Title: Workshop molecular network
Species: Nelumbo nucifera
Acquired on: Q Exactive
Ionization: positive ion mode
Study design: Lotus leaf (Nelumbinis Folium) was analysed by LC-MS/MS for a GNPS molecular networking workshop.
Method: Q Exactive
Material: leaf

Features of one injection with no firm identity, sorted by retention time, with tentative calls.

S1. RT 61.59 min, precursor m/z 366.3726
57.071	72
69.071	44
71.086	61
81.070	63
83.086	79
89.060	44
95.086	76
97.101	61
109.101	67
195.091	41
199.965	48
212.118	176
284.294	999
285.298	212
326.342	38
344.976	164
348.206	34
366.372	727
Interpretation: Best ion formula, uncertain: C24H48NO+.
Peaks:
366.372 precursor
284.294 C18H38NO+
109.101 C8H13+
97.101 C7H13+
95.086 C7H11+
83.086 C6H11+
81.070 C6H9+
71.086 C5H11+
69.071 C5H9+
57.071 C4H9+

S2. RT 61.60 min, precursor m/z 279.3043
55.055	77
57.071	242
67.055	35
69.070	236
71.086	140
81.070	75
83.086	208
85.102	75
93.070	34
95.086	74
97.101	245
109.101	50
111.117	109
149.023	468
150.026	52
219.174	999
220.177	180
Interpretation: The ion is C20H39+. Much of the strong signal is not assigned to this ion.

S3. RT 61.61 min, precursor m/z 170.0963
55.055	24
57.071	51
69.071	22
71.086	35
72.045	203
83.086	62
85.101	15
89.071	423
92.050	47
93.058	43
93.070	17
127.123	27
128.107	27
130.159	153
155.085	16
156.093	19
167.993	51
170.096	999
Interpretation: The ion is C12H12N+.
